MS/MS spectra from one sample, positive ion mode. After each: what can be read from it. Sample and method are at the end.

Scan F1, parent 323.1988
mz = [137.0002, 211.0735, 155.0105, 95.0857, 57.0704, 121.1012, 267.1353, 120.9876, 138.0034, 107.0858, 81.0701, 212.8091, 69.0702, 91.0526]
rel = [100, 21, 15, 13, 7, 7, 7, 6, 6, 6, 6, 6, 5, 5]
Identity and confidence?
Likely butyl 3-dibutoxyphosphorylpropanoate, CCCCOC(=O)CCP(=O)(OCCCC)OCCCC (C15H31O5P, [M+H]+). Likely class: Organic phosphonic acids and derivatives. Retention time: 5.4 min.
Structure candidates for C15H31O5P [M+H]+, most likely first: butyl 3-dibutoxyphosphorylpropanoate, CCCCOC(=O)CCP(=O)(OCCCC)OCCCC: 0.70 | none of these: 0.30
Annotated peaks: m/z 57.0704 C4H9+ | m/z 69.0702 C5H9+ | m/z 81.0701 C6H9+ | m/z 95.0857 C7H11+ | m/z 107.0858 C8H11+ | m/z 121.1012 C9H13+ | m/z 137.0002 C3H6O4P+ | m/z 155.0105 C3H8O5P+ | m/z 211.0735 C7H16O5P+ | m/z 267.1353 C11H24O5P+ (loss of C4H8)

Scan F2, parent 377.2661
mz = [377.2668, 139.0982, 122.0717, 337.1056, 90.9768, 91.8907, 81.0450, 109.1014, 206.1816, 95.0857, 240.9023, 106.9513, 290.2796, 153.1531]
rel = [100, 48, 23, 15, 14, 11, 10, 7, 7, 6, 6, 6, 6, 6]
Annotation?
Best ion formula, uncertain: C21H38NaO4+. A better scan would help confirm this. Retention time: 5.4 min.

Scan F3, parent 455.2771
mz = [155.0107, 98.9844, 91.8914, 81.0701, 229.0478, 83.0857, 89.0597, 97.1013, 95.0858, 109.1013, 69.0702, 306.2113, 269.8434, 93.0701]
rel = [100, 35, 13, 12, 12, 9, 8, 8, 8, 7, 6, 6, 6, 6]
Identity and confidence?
A weak lead: LPG O-15:1, C21H43O8P, [M+H]+. Retention time: 5.4 min.
Annotated peaks: m/z 69.0702 C5H9+ | m/z 81.0701 C6H9+ | m/z 83.0857 C6H11+ | m/z 89.0597 C4H9O2+ | m/z 93.0701 C7H9+ | m/z 95.0858 C7H11+ | m/z 97.1013 C7H13+ | m/z 98.9844 H4O4P+ | m/z 109.1013 C8H13+ | m/z 155.0107 C3H8O5P+ | m/z 229.0478 C6H14O7P+

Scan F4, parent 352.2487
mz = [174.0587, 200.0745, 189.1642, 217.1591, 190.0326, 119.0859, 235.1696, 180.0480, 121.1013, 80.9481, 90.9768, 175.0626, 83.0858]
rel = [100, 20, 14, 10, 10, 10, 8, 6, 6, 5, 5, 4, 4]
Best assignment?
Likely formula C20H30O4 ([M+NH4]+, ion C20H34NO4+). Much of the strong signal is not assigned to this ion. Retention time: 5.5 min.

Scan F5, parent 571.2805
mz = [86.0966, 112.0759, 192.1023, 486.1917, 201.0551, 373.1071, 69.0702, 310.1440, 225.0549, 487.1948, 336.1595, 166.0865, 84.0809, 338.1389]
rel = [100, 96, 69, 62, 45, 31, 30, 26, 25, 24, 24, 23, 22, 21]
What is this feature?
[M+H]+ of C34H38N2O6; a weak lead is O=C(C=CC1C(C(=O)N2CCCCC2)C(C=Cc2ccc3c(c2)OCO3)C1c1ccc2c(c1)OCO2)N1CCCCC1 or something close to it. Likely class: Benzodioxoles. Retention time: 5.5 min.
Structure candidates for C34H38N2O6 [M+H]+, most likely first: O=C(C1C=CC(c2ccc3c(c2)OCO3)C(C=Cc2ccc3c(c2)OCO3)C1C(=O)N1CCCCC1)N1CCCCC1: 0.14 | O=C(C1C=CC(c2ccc3c(c2)OCO3)C(C(=O)N2CCCCC2)C1C=Cc1ccc2c(c1)OCO2)N1CCCCC1: 0.05 | O=C(C=CC1C(C(=O)N2CCCCC2)C(C=Cc2ccc3c(c2)OCO3)C1c1ccc2c(c1)OCO2)N1CCCCC1: 0.03 | O=C(C=CC1C(C(=O)N2CCCCC2)C=CC(c2ccc3c(c2)OCO3)C1c1ccc2c(c1)OCO2)N1CCCCC1: 0.03 | none of these: 0.75
Annotated peaks: m/z 69.0702 C5H9+ | m/z 84.0809 C5H10N+ | m/z 86.0966 C5H12N+ | m/z 112.0759 C6H10NO+ | m/z 166.0865 C9H12NO2+ | m/z 192.1023 C11H14NO2+ | m/z 201.0551 C12H9O3+ | m/z 225.0549 C14H9O3+ | m/z 310.1440 C19H20NO3+ | m/z 336.1595 C21H22NO3+ | m/z 338.1389 C20H20NO4+ | m/z 373.1071 C23H17O5+ | m/z 486.1917 C29H28NO6+ (loss of C5H11N)

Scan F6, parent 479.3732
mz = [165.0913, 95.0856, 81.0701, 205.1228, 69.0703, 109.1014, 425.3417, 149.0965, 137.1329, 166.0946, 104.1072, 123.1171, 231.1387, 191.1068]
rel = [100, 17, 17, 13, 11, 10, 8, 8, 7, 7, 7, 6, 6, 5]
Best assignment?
[M+H]+ of C29H50O5; a weak lead is Cc1c(C)c2c(c(C)c1O)CCC(C)(CCCC(C)CCCC(C)(O)CCC(O)C(C)(C)O)O2 or something close to it. Likely class: Prenol lipids. Retention time: 5.5 min.
Structure candidates for C29H50O5 [M+H]+, most likely first: Cc1c(C)c2c(c(C)c1O)CCC(C)(CCCC(C)CCCC(C)(O)CCC(O)C(C)(C)O)O2: 0.12 | CCC(O)C(O)CCC(C)(O)CCCC(C)CCCC1(C)CCc2c(C)c(O)c(C)c(C)c2O1: 0.06 | Cc1c(C)c2c(c(C)c1O)CCC(C)(CCCC(CO)CCCC(CO)CCCC(C)CO)O2: 0.04 | none of these: 0.78
Annotated peaks: m/z 69.0703 C5H9+ | m/z 81.0701 C6H9+ | m/z 95.0856 C7H11+ | m/z 109.1014 C8H13+ | m/z 123.1171 C9H15+ | m/z 137.1329 C10H17+ | m/z 149.0965 C10H13O+ | m/z 165.0913 C10H13O2+ | m/z 191.1068 C12H15O2+ | m/z 205.1228 C13H17O2+ | m/z 231.1387 C15H19O2+ | m/z 425.3417 C29H45O2+ (loss of 3 H2O)

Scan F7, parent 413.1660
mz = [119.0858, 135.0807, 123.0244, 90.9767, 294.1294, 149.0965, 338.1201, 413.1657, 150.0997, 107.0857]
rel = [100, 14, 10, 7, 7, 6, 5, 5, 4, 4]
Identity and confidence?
Low-mass fragments fit 149.0965 C10H13O+, 135.0807 C9H11O+, 119.0858 C9H11+. No confident formula. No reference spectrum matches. Retention time: 5.7 min.

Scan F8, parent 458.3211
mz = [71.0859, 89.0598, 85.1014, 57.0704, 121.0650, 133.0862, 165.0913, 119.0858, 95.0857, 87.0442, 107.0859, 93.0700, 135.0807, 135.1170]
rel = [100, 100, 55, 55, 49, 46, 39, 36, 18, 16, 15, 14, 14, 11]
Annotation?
Low-mass fragments fit 135.1170 C10H15+, 135.0807 C9H11O+, 133.0862 C6H13O3+, 121.0650 C8H9O+, 119.0858 C9H11+, 107.0859 C8H11+, 95.0857 C7H11+, 93.0700 C7H9+, 89.0598 C4H9O2+, 87.0442 C4H7O2+, 85.1014 C6H13+, 71.0859 C5H11+, 57.0704 C4H9+. Possible markers: 133.0862 (polyethylene glycol unit), 89.0598 (polyethylene glycol unit). No confident formula. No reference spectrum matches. Retention time: 5.7 min.

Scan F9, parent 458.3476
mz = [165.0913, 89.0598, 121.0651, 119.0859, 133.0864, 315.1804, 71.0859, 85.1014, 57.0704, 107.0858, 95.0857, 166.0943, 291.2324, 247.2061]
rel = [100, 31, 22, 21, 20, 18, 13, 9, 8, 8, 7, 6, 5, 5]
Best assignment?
[M+NH4]+ of C25H44O6; a weak lead is CCCCCCCCCc1ccc(OCCOCCOCCOCCOCCO)cc1 or something close to it. Retention time: 5.9 min.
Structure candidates for C25H44O6 [M+NH4]+, most likely first: CCCCCCC(C)(C)c1ccc(OCCOCCOCCOCCOCCO)cc1: 0.27 | CCCCCCCCCc1ccc(OCCOCCOCCOCCOCCO)cc1: 0.25 | none of these: 0.48
Annotated peaks: m/z 57.0704 C4H9+ | m/z 71.0859 C5H11+ | m/z 85.1014 C6H13+ | m/z 95.0857 C7H11+ | m/z 107.0858 C8H11+ | m/z 119.0859 C9H11+ | m/z 121.0651 C8H9O+ | m/z 165.0913 C10H13O2+ | m/z 247.2061 C17H27O+ | m/z 315.1804 C16H27O6+

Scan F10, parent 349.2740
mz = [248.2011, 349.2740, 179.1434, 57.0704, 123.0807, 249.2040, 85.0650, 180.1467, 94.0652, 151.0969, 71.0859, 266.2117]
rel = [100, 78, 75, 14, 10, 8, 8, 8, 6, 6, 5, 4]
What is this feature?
Likely formula C22H36O3 ([M+H]+, ion C22H37O3+). Retention time: 6.0 min.

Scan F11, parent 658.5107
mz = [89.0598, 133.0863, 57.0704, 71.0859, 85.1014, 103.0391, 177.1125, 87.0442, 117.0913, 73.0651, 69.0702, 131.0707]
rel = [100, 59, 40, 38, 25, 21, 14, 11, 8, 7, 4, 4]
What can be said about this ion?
[M+NH4]+ of C33H68O11; a weak lead is C13-Alcohol-10-ethoxylate, CCCCCCCCCCCCCOCCOCCOCCOCCOCCOCCOCCOCCOCCOCCO or something close to it. Likely class: Organooxygen compounds. Retention time: 6.0 min.
Structure candidates for C33H68O11 [M+NH4]+, most likely first: C13-Alcohol-10-ethoxylate, CCCCCCCCCCCCCOCCOCCOCCOCCOCCOCCOCCOCCOCCOCCO: 0.38 | CC(C)CCCCCCCCCCOCCOCCOCCOCCOCCOCCOCCOCCOCCOCCO: 0.04 | none of these: 0.58
Annotated peaks: m/z 57.0704 C4H9+ | m/z 69.0702 C5H9+ | m/z 71.0859 C5H11+ | m/z 73.0651 C4H9O+ | m/z 85.1014 C6H13+ | m/z 87.0442 C4H7O2+ | m/z 89.0598 C4H9O2+ | m/z 103.0391 C4H7O3+ | m/z 117.0913 C6H13O2+ | m/z 131.0707 C6H11O3+ | m/z 133.0863 C6H13O3+ | m/z 177.1125 C8H17O4+

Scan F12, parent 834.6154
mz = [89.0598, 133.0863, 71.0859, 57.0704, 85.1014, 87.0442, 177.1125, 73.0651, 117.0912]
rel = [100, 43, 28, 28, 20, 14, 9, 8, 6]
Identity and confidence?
Likely formula C41H84O15 ([M+NH4]+, ion C41H88NO15+). Likely class: Organooxygen compounds. Retention time: 6.1 min.
Structure candidates for C41H84O15 [M+NH4]+, most likely first: CCCCCCCCCCCCCOCCOCCOCCOCCOCCOCCOCCOCCOCCOCCOCCOCCOCCOCCO: 0.28 | CC(C)CCCCCCCCCCOCCOCCOCCOCCOCCOCCOCCOCCOCCOCCOCCOCCOCCOCCO: 0.06 | none of these: 0.66
Annotated peaks: m/z 57.0704 C4H9+ | m/z 71.0859 C5H11+ | m/z 73.0651 C4H9O+ | m/z 85.1014 C6H13+ | m/z 87.0442 C4H7O2+ | m/z 89.0598 C4H9O2+ | m/z 117.0912 C6H13O2+ | m/z 133.0863 C6H13O3+ | m/z 177.1125 C8H17O4+

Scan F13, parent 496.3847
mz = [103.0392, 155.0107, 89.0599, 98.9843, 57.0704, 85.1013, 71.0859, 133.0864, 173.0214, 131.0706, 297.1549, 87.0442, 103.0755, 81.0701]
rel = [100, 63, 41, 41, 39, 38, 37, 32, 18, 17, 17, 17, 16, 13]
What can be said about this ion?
Likely formula C25H50O8 ([M+NH4]+, ion C25H54NO8+). Retention time: 6.1 min.
Structure candidates for C25H50O8 [M+NH4]+, most likely first: CCCCCCCCCCCCCOCCOCCOCCOCCOCCOCC(=O)O: 0.11 | CCCCCCCCCCCCCOC(=O)COCCOCCOCCOCCOCCO (in silico): 0.07 | none of these: 0.82
Annotated peaks: m/z 57.0704 C4H9+ | m/z 71.0859 C5H11+ | m/z 81.0701 C6H9+ | m/z 85.1013 C6H13+ | m/z 87.0442 C4H7O2+ | m/z 89.0599 C4H9O2+ | m/z 103.0392 C4H7O3+ | m/z 103.0755 C5H11O2+ | m/z 131.0706 C6H11O3+ | m/z 133.0864 C6H13O3+ | m/z 297.1549 C12H25O8+

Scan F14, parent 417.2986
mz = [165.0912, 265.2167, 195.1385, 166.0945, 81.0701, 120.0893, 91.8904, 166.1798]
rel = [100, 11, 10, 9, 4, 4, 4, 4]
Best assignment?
Best ion formula, uncertain: C26H41O4+. Retention time: 6.2 min.
Annotated peaks: m/z 81.0701 C6H9+ | m/z 165.0912 C10H13O2+ | m/z 195.1385 C12H19O2+ | m/z 265.2167 C17H29O2+

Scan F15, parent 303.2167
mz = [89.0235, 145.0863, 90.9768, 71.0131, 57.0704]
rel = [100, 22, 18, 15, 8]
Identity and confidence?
[M+H]+ of C16H30O5; best candidate, uncertain: dibutyl 2-butoxybutanedioate, CCCCOC(=O)CC(OCCCC)C(=O)OCCCC. Retention time: 6.2 min.
Structure candidates for C16H30O5 [M+H]+, most likely first: dibutyl 2-butoxybutanedioate, CCCCOC(=O)CC(OCCCC)C(=O)OCCCC: 0.59 | bis(2-methylpropyl) 2-(2-methylpropoxy)butanedioate, CC(C)COC(=O)CC(OCC(C)C)C(=O)OCC(C)C: 0.09 | none of these: 0.32
Annotated peaks: m/z 57.0704 C4H9+ | m/z 71.0131 C3H3O2+ | m/z 89.0235 C3H5O3+ | m/z 145.0863 C7H13O3+

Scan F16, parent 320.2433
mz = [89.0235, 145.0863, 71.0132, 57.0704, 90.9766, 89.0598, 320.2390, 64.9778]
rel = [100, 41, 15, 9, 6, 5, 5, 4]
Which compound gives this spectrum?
[M+NH4]+ of C16H30O5; best candidate, uncertain: dibutyl 2-butoxybutanedioate, CCCCOC(=O)CC(OCCCC)C(=O)OCCCC. Retention time: 6.2 min.
Structure candidates for C16H30O5 [M+NH4]+, most likely first: dibutyl 2-butoxybutanedioate, CCCCOC(=O)CC(OCCCC)C(=O)OCCCC: 0.53 | bis(2-methylpropyl) 2-(2-methylpropoxy)butanedioate, CC(C)COC(=O)CC(OCC(C)C)C(=O)OCC(C)C: 0.15 | bis(2-methylpropyl) 2-butoxybutanedioate, CCCCOC(CC(=O)OCC(C)C)C(=O)OCC(C)C: 0.04 | none of these: 0.28
Annotated peaks: m/z 57.0704 C4H9+ | m/z 71.0132 C3H3O2+ | m/z 89.0235 C3H5O3+ | m/z 89.0598 C4H9O2+ | m/z 145.0863 C7H13O3+

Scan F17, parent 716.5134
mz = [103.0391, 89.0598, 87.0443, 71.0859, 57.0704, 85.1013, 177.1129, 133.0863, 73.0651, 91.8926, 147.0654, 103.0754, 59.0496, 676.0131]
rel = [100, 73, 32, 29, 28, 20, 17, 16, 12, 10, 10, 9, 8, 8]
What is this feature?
[M+NH4]+ of C35H70O13; a weak lead is CCCCCCCCCCCCCOCCOCCOCCOCCOCCOCCOCCOCCOCCOCCOCC(=O)O or something close to it. Likely class: Carboxylic acids and derivatives. Retention time: 6.3 min.
Structure candidates for C35H70O13 [M+NH4]+, most likely first: CCCCCCCCCCCCCOCCOCCOCCOCCOCCOCCOCCOCCOCCOCCOCC(=O)O: 0.57 | none of these: 0.43
Annotated peaks: m/z 57.0704 C4H9+ | m/z 59.0496 C3H7O+ | m/z 71.0859 C5H11+ | m/z 73.0651 C4H9O+ | m/z 85.1013 C6H13+ | m/z 87.0443 C4H7O2+ | m/z 89.0598 C4H9O2+ | m/z 103.0391 C4H7O3+ | m/z 103.0754 C5H11O2+ | m/z 133.0863 C6H13O3+ | m/z 147.0654 C6H11O4+ | m/z 177.1129 C8H17O4+

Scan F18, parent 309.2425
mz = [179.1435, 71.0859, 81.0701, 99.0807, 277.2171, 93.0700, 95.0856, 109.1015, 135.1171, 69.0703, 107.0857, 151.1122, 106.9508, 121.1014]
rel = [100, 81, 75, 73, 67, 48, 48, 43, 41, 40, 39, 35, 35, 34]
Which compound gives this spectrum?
A weak lead: FA 18:3;O methyl ester, C19H32O3, [M+H]+. Retention time: 6.4 min.
Annotated peaks: m/z 69.0703 C5H9+ | m/z 71.0859 C5H11+ | m/z 81.0701 C6H9+ | m/z 93.0700 C7H9+ | m/z 95.0856 C7H11+ | m/z 99.0807 C6H11O+ | m/z 107.0857 C8H11+ | m/z 109.1015 C8H13+ | m/z 121.1014 C9H13+ | m/z 135.1171 C10H15+ | m/z 151.1122 C10H15O+ | m/z 179.1435 C12H19O+ | m/z 277.2171 C18H29O2+ (loss of CH4O)

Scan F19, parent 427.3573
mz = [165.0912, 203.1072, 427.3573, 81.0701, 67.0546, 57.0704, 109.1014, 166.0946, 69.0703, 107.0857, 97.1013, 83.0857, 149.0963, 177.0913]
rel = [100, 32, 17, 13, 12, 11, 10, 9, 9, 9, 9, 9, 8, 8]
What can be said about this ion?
Likely formula C29H46O2 ([M+H]+, ion C29H47O2+). Likely class: Prenol lipids. Retention time: 6.4 min.
Structure candidates for C29H46O2 [M+H]+, most likely first: CC(C)=CCCC(C)=CCCC(C)CCCC1(C)CCc2c(C)c(O)c(C)c(C)c2O1: 0.49 | none of these: 0.51
Annotated peaks: m/z 57.0704 C4H9+ | m/z 67.0546 C5H7+ | m/z 69.0703 C5H9+ | m/z 81.0701 C6H9+ | m/z 83.0857 C6H11+ | m/z 97.1013 C7H13+ | m/z 107.0857 C8H11+ | m/z 109.1014 C8H13+ | m/z 149.0963 C10H13O+ | m/z 165.0912 C10H13O2+ | m/z 177.0913 C11H13O2+ | m/z 203.1072 C13H15O2+ | m/z 427.3573 precursor

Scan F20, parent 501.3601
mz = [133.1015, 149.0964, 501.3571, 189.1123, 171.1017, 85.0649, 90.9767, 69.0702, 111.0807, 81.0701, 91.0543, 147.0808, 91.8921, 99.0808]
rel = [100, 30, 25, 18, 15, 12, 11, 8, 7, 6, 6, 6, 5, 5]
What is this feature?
Low-mass fragments fit 171.1017 C9H15O3+, 149.0964 C10H13O+, 133.1015 C10H13+, 111.0807 C7H11O+, 99.0808 C6H11O+, 91.0543 C7H7+, 85.0649 C5H9O+, 81.0701 C6H9+, 69.0702 C5H9+. Ranked ion formulas (unconfirmed): C31H49O5+, score 0.26. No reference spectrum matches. Retention time: 6.4 min.

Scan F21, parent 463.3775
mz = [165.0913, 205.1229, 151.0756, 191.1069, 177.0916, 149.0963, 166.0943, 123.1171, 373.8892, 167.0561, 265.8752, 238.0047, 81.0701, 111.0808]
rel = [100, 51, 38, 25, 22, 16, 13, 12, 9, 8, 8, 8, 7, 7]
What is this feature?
Likely formula C29H50O4 ([M+H]+, ion C29H51O4+). Likely class: Prenol lipids. Retention time: 6.4 min.
Structure candidates for C29H50O4 [M+H]+, most likely first: Cc1c(C)c2c(c(C)c1O)CCC(C)(CCCC(C)CCCC(C)(O)CCCC(C)(C)O)O2: 0.30 | Cc1c(C)c2c(c(C)c1O)CCC(C)(CCCC(C)CC(O)CC(C)CCCC(C)(C)O)O2: 0.06 | CC1=C(C)C(=O)C(CCC(C)(O)CCCC(C)CCCC(C)CCCC(C)CO)=C(C)C1=O: 0.06 | none of these: 0.58
Annotated peaks: m/z 81.0701 C6H9+ | m/z 111.0808 C7H11O+ | m/z 123.1171 C9H15+ | m/z 149.0963 C10H13O+ | m/z 151.0756 C9H11O2+ | m/z 165.0913 C10H13O2+ | m/z 177.0916 C11H13O2+ | m/z 191.1069 C12H15O2+ | m/z 205.1229 C13H17O2+

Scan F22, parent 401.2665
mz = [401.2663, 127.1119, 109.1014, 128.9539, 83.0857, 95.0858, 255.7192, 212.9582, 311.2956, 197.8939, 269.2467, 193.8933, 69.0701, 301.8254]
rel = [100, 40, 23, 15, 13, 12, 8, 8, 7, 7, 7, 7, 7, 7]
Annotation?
Best ion formula, uncertain: C23H38NaO4+. A better scan would help confirm this. Retention time: 6.5 min.
Structure candidates for C23H38O4 [M+Na]+, most likely first: CCCCCCCCCCCCCCCCC1=C(O)C(=O)C=C(OC)C1=O: 0.07 | 2,5-dimethoxy-3-pentadecylcyclohexa-2,5-diene-1,4-dione, CCCCCCCCCCCCCCCC1=C(OC)C(=O)C=C(OC)C1=O: 0.05 | none of these: 0.88
Annotated peaks: m/z 69.0701 C5H9+ | m/z 83.0857 C6H11+ | m/z 95.0858 C7H11+ | m/z 109.1014 C8H13+ | m/z 127.1119 C8H15O+ | m/z 401.2663 precursor

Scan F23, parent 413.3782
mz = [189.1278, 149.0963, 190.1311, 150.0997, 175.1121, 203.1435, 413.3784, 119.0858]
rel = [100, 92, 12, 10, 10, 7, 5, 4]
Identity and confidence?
[M+H-H2O]+ of C29H50O2; a weak lead is alpha-Tocopherol, Cc1c(C)c2c(c(C)c1O)CCC(C)(CCCC(C)CCCC(C)CCCC(C)C)O2 or something close to it. Likely class: Prenol lipids. Retention time: 6.6 min.
Structure candidates, most likely first: alpha-Tocopherol, Cc1c(C)c2c(c(C)c1O)CCC(C)(CCCC(C)CCCC(C)CCCC(C)C)O2 as [M+H-H2O]+: 0.61 | 2,5,7,8-tetramethyl-2-(4,8,12-trimethyltridecyl)chromene, Cc1cc(C)c2c(c1C)OC(C)(CCCC(C)CCCC(C)CCCC(C)C)C=C2 as [M+H]+ (in silico): 0.04 | 2-hexadecyl-2,5,7,8-tetramethyl-3,4-dihydrochromen-6-ol, CCCCCCCCCCCCCCCCC1(C)CCc2c(C)c(O)c(C)c(C)c2O1 as [M+H-H2O]+: 0.03 | Cc1cc(C)c2c(c1C)OC(C)(CCCC(C)CCCC(C)CCCC(C)C)C(O)C2 as [M+H-H2O]+: 0.03 | Cc1c(C)c2c(c(C)c1O)CC(C)(CCCC(C)CCCC(C)CCCC(C)C)OC2 as [M+H-H2O]+: 0.03 | none of these: 0.26
Annotated peaks: m/z 119.0858 C9H11+ | m/z 149.0963 C10H13O+ | m/z 175.1121 C12H15O+ | m/z 189.1278 C13H17O+ | m/z 203.1435 C14H19O+ | m/z 413.3784 precursor

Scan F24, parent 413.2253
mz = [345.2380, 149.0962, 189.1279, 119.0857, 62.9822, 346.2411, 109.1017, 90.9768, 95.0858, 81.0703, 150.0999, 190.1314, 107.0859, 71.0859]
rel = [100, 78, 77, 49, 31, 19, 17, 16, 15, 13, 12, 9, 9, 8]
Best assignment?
Low-mass fragments fit 149.0962 C10H13O+, 119.0857 C9H11+, 109.1017 C8H13+, 107.0859 C8H11+, 95.0858 C7H11+, 81.0703 C6H9+, 71.0859 C5H11+. No confident formula. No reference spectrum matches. Retention time: 6.7 min.

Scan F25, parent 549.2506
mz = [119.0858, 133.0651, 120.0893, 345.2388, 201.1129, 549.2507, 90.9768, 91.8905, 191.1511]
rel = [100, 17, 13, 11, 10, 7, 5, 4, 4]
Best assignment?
Low-mass fragments fit 119.0858 C9H11+. Ranked ion formulas (unconfirmed): C20H41N2O15+, score 0.39. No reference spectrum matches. Retention time: 6.7 min.

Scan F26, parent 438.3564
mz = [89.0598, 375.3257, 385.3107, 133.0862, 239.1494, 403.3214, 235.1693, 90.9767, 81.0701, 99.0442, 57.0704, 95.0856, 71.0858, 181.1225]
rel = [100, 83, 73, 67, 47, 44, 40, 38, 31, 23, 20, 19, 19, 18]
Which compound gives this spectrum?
Likely formula C26H44O4 ([M+NH4]+, ion C26H48NO4+). A better scan would help confirm this. Retention time: 6.9 min.
Annotated peaks: m/z 57.0704 C4H9+ | m/z 71.0858 C5H11+ | m/z 81.0701 C6H9+ | m/z 95.0856 C7H11+ | m/z 99.0442 C5H7O2+ | m/z 181.1225 C11H17O2+ | m/z 235.1693 C15H23O2+ | m/z 375.3257 C25H43O2+ (loss of CH5NO2) | m/z 385.3107 C26H41O2+ (loss of 2 H2O + NH3) | m/z 403.3214 C26H43O3+ (loss of H2O + NH3)

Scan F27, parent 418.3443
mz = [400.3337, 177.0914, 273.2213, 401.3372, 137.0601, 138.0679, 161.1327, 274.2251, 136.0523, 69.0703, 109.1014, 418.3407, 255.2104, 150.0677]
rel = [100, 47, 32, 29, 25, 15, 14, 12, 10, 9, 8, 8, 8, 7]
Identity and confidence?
Mass differences fit H2O to 400.3337. Low-mass fragments fit 161.1327 C12H17+, 137.0601 C8H9O2+, 109.1014 C8H13+, 69.0703 C5H9+. Ranked ion formulas (unconfirmed): C25H44N3O2+, score 0.28. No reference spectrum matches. Retention time: 6.9 min.

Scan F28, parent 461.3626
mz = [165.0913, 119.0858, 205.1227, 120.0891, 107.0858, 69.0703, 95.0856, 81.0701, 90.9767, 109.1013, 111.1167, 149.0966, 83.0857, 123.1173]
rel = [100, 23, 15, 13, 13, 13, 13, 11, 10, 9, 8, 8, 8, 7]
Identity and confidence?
Likely formula C29H48O4 ([M+H]+, ion C29H49O4+). Likely class: Prenol lipids. Retention time: 7.0 min.
Structure candidates for C29H48O4 [M+H]+, most likely first: 13'-carboxy-alpha-tocopherol, Cc1c(C)c2c(c(C)c1O)CCC(C)(CCCC(C)CCCC(C)CCCC(C)C(=O)O)O2: 0.32 | none of these: 0.68
Annotated peaks: m/z 69.0703 C5H9+ | m/z 81.0701 C6H9+ | m/z 83.0857 C6H11+ | m/z 95.0856 C7H11+ | m/z 107.0858 C8H11+ | m/z 109.1013 C8H13+ | m/z 111.1167 C8H15+ | m/z 119.0858 C9H11+ | m/z 123.1173 C9H15+ | m/z 149.0966 C10H13O+ | m/z 165.0913 C10H13O2+ | m/z 205.1227 C13H17O2+

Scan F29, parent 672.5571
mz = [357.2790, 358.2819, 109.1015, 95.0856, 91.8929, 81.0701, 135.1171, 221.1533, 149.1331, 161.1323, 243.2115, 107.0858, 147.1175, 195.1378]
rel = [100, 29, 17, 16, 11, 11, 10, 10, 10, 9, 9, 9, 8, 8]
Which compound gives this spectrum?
Best ion formula, uncertain: C42H74NO5+. Retention time: 7.3 min.
Annotated peaks: m/z 81.0701 C6H9+ | m/z 95.0856 C7H11+ | m/z 107.0858 C8H11+ | m/z 109.1015 C8H13+ | m/z 135.1171 C10H15+ | m/z 147.1175 C11H15+ | m/z 149.1331 C11H17+ | m/z 161.1323 C12H17+ | m/z 195.1378 C12H19O2+ | m/z 221.1533 C14H21O2+ | m/z 243.2115 C18H27+ | m/z 357.2790 C24H37O2+

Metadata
Sample origin: Homo sapiens
Mass spectrometer: Q Exactive
Study design: Untargeted LC-MS metabolomics of human stool samples from an Alzheimer's disease research center cohort.
Material: stool
Data set: U19 Stanford ADRC Samples
Keywords: metabolomics, stool samples
